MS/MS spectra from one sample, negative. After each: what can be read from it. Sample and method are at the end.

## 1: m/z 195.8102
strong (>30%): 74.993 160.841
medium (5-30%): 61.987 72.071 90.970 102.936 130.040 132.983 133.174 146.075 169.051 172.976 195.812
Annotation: Reads as inorganic or metal-containing ion. RT = 797 s Collision energy 35.

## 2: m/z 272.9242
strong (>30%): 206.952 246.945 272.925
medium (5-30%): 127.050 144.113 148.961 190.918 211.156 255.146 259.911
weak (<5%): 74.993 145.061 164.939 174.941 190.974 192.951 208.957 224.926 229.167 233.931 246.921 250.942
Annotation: Reads as inorganic or metal-containing ion. RT = 800 s Collision energy 35.

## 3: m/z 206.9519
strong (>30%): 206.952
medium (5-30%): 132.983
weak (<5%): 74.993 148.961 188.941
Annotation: Reads as inorganic or metal-containing ion. A better scan would help confirm this. RT = 803 s Collision energy 35.

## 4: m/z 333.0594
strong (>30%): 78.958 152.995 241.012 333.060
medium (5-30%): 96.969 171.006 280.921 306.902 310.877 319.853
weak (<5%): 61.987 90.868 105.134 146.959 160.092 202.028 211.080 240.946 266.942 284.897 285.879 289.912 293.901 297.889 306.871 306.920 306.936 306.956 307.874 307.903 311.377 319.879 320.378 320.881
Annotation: The ion is C9H18O11P-. A better scan would help confirm this. RT = 804 s Collision energy 35.

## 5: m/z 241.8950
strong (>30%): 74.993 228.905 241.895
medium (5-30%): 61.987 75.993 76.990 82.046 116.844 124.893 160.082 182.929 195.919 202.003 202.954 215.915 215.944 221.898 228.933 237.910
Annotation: Reads as inorganic or metal-containing ion. RT = 804 s Collision energy 35.

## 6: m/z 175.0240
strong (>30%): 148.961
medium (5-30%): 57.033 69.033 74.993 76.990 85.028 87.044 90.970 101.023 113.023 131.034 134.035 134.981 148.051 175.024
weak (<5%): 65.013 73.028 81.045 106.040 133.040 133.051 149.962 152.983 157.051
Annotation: Likely formula C6H8O6 ([M-H]-, ion C6H7O6-). The spectrum may be mixed. RT = 806 s Collision energy 35.

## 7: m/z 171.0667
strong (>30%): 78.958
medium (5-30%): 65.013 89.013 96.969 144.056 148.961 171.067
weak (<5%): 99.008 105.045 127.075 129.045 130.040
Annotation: Tentative composition C9H7N4-. The call may need more than this one scan. Some main peaks are unassigned, so the spectrum may be mixed. RT = 807 s Collision energy 35.

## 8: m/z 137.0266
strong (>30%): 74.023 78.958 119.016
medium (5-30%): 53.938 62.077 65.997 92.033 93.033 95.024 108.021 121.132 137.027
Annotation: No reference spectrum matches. No confident formula. Mass differences fit H2O to 119.016. RT = 811 s Collision energy 35.

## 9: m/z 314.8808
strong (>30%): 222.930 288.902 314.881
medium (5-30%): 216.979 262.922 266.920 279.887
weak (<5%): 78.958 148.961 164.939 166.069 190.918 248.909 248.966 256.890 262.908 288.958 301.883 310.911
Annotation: Reads as inorganic or metal-containing ion. RT = 812 s Collision energy 35.

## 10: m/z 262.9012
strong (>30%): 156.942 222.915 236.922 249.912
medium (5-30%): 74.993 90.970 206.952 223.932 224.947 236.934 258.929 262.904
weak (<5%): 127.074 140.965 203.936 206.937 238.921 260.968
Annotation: Reads as inorganic or metal-containing ion. RT = 812 s Collision energy 35.

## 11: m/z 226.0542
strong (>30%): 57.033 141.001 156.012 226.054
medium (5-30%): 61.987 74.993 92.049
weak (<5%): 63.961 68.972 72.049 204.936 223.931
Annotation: Tentative composition C10H12NO3S-. The call may need more than this one scan. RT = 813 s Collision energy 35.

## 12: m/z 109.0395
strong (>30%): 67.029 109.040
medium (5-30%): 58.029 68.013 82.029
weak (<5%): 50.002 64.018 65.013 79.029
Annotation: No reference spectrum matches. No confident formula. Mass differences fit HCN to 82.029, C2H2O to 67.029. RT = 814 s Collision energy 35.

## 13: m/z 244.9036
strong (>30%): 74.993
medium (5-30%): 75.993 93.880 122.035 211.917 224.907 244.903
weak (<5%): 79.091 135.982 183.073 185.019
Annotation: Reads as inorganic or metal-containing ion. A better scan would help confirm this. RT = 817 s Collision energy 35.

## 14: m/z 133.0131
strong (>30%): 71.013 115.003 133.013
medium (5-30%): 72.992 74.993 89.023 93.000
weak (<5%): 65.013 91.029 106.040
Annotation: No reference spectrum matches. No confident formula. Mass differences fit H2O to 115.003, C2H4O2 to 72.992. RT = 819 s Collision energy 35.

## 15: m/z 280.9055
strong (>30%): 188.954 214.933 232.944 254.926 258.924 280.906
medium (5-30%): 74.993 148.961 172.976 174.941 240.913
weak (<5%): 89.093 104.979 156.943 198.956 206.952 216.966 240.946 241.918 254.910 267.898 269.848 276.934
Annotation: Reads as inorganic or metal-containing ion. RT = 821 s Collision energy 35.

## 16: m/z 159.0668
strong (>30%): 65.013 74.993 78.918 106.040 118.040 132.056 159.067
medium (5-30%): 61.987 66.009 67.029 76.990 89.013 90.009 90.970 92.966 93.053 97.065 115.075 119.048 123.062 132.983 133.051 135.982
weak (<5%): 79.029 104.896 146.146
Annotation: Tentative composition C8H7N4-. Possibly formed in the source. RT = 825 s Collision energy 35.

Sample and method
Acquired on: Q Exactive
Preparation in this study: Particulate cells on PVDF filters extracted by mechanical and chemical disruption; ZIC-pHILIC column, polarity switching, Q Exactive HF-X Orbitrap, DDA, 60,000 resolution, m/z 60-900.
Run type: pooled QC
Method: HILIC negative mode DDA
Sample metadata: material: Marine particulate matter; chromatography: HILIC; SeQuant ZIC- pHILIC (150 x 2.1mm,5um)
Data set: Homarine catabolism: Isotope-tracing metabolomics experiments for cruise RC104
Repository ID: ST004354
